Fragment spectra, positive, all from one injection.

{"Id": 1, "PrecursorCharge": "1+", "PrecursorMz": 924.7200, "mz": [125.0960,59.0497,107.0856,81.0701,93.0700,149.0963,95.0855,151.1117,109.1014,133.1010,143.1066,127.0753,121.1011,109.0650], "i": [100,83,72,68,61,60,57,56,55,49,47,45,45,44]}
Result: By mass alone: 109.1014 C8H13+, 109.0650 C7H9O+, 107.0856 C8H11+, 95.0855 C7H11+, 93.0700 C7H9+, 81.0701 C6H9+, 59.0497 C3H7O+. Formula: undetermined. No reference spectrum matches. RT = 7.2 min

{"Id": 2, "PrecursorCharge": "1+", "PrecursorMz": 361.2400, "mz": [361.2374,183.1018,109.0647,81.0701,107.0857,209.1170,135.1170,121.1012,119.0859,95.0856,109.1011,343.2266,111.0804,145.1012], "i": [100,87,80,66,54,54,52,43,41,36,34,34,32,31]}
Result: By mass alone: 145.1012 C11H13+, 135.1170 C10H15+, 119.0859 C9H11+, 109.1011 C8H13+, 107.0857 C8H11+, 95.0856 C7H11+, 81.0701 C6H9+. Formula candidates: C19H37O4S+, score 0.31. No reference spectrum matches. RT = 7.2 min

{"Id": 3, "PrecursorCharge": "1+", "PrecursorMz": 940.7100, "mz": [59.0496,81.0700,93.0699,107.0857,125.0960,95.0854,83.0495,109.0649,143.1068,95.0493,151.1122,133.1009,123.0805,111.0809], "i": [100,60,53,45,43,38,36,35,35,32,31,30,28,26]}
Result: By mass alone: 151.1122 C10H15O+, 143.1068 C8H15O2+, 111.0809 C7H11O+, 107.0857 C8H11+, 95.0854 C7H11+, 95.0493 C6H7O+, 93.0699 C7H9+, 83.0495 C5H7O+, 81.0700 C6H9+, 59.0496 C3H7O+. Formula: undetermined. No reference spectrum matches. RT = 7.3 min

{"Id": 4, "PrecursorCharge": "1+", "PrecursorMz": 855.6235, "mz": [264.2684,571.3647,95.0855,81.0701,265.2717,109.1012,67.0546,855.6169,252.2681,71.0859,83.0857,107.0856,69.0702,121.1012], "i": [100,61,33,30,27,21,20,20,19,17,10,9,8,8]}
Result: Best ion formula, uncertain: C50H89NaO7P+. This ion alone may not settle the call. RT = 7.4 min

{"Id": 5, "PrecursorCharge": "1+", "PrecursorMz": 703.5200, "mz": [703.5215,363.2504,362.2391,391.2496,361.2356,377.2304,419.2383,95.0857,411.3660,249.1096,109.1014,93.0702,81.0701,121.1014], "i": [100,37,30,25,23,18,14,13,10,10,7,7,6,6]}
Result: By mass alone: 109.1014 C8H13+, 95.0857 C7H11+, 93.0702 C7H9+, 81.0701 C6H9+. Formula: undetermined. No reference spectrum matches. RT = 7.4 min

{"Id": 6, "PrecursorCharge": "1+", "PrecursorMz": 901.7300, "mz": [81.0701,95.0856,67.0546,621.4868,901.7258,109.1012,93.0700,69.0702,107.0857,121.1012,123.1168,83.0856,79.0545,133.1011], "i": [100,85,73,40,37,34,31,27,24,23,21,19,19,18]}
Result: Best ion formula, uncertain: C57H98NaO6+. RT = 7.4 min.
Peak assignments: m/z 901.7258 C57H98NaO6+ (precursor) | m/z 123.1168 C9H15+ | m/z 109.1012 C8H13+ | m/z 107.0857 C8H11+ | m/z 95.0856 C7H11+ | m/z 93.0700 C7H9+ | m/z 83.0856 C6H11+ | m/z 81.0701 C6H9+ | m/z 79.0545 C6H7+ | m/z 69.0702 C5H9+ | m/z 67.0546 C5H7+

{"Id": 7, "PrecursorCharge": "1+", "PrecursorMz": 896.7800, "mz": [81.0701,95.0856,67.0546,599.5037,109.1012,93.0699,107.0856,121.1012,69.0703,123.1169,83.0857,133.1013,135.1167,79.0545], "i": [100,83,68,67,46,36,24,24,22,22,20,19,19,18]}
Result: Best ion formula, uncertain: C56H104NaO6+. The selected precursor is its M+1 isotope peak. Estimated probability 0.52. RT = 7.5 min

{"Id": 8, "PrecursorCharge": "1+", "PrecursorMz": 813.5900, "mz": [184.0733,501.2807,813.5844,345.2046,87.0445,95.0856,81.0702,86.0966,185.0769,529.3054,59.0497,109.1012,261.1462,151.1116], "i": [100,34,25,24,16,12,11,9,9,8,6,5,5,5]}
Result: By mass alone: 109.1012 C8H13+, 95.0856 C7H11+, 87.0445 C4H7O2+, 86.0966 C5H12N+, 81.0702 C6H9+, 59.0497 C3H7O+. Formula: undetermined. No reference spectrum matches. RT = 7.5 min

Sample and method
Source: Homo sapiens
Acquired on: Q Exactive
This injection: method: C18 positive ESI, Q Exactive; clinical group: healthy; material: oral cavity; extract: ethanol-water (9:1)
Data set: Amerindians UrbanizationGradient
